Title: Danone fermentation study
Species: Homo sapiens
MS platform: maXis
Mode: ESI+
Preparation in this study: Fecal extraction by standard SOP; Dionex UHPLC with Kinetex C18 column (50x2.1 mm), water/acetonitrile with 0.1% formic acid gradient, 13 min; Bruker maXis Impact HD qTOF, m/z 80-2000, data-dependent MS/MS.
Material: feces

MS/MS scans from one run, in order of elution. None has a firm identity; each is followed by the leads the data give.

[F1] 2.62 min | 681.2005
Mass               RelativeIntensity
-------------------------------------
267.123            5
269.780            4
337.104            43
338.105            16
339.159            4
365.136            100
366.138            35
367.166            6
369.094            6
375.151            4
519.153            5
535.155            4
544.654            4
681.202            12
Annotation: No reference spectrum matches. Ranked ion formulas (unconfirmed): C29H38NaO17+ (score 0.21, explains 87%).

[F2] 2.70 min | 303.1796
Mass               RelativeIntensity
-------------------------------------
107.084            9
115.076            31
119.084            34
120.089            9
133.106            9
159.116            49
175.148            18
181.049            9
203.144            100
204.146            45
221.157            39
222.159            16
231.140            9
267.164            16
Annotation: Best ion formula, uncertain: C15H27O6+. This scan alone may not settle the call.

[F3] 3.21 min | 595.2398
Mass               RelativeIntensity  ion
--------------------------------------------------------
151.040            100                C8H7O3+
152.040            9
169.055            9
247.133            5                  C15H19O3+
265.142            34                 C15H21O4+
266.149            8
281.107            5
283.149            11                 C22H19+
295.077            7
313.090            25                 C14H17O8+
314.097            6
337.099            11                 C9H21O13+
593.218            7
593.328            7
Annotation: C29H39O13+; most likely C29H38O13 as [M+H]+. No structure assigned. Confidence 0.81.
Possible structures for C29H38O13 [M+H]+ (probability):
COc1cc(C(=O)OCC2OC(OC3CC4(C)COC(C)(C3)C4(O)C=CC(C)=CC(=O)O)C(O)C(O)C2O)ccc1O 32%
not listed 68%

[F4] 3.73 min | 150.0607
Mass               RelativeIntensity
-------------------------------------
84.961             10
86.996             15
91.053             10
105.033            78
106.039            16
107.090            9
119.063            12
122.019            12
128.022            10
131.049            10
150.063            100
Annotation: Best ion formula, uncertain: C7H10NaO2+. The selected precursor is its M+1 isotope peak.

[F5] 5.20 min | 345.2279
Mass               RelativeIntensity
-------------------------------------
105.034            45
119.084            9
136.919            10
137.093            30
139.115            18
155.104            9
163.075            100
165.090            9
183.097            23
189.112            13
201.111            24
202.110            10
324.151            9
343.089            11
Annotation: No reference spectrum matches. Ranked ion formulas (unconfirmed): C18H33O6+ (score 0.25, explains 39%).

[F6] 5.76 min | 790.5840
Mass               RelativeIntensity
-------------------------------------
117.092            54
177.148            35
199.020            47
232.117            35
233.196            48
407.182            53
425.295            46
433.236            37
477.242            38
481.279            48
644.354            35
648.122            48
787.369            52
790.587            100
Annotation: Best ion formula, uncertain: C39H84NO14+. This ion alone may not settle the call. Much of the strong signal is not assigned to this ion.

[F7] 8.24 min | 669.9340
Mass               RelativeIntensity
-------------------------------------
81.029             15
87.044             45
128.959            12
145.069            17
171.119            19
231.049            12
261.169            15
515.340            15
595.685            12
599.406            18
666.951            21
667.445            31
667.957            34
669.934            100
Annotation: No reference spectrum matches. Formula: undetermined. Fragments with one fitting formula: 87.044 C4H7O2+.

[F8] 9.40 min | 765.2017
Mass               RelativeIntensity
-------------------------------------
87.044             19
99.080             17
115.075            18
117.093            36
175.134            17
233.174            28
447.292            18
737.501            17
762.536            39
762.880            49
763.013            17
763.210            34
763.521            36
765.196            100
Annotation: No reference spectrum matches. Formula: undetermined. Fragments with one fitting formula: 99.080 C6H11O+, 87.044 C4H7O2+.

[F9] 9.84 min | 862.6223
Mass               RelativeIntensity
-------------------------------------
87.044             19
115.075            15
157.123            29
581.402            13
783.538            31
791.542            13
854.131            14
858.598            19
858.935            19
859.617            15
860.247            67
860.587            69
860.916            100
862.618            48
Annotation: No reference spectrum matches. Formula: undetermined. Fragments with one fitting formula: 157.123 C9H17O2+, 87.044 C4H7O2+.

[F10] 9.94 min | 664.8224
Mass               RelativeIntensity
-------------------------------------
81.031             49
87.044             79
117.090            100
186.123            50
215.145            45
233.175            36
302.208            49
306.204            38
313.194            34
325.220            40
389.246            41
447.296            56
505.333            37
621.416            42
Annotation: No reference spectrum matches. Formula: undetermined. Fragments with one fitting formula: 87.044 C4H7O2+.

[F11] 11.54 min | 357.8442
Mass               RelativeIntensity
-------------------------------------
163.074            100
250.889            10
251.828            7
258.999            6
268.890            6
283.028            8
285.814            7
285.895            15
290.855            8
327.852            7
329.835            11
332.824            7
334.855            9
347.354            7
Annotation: Likely inorganic or metal-containing ion. Confidence 0.65.

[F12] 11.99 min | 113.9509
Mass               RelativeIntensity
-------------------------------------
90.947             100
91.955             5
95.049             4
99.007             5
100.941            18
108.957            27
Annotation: Probably not a sample metabolite as such: iron adduct ion, FeCH2N2O+. Confidence 0.92.
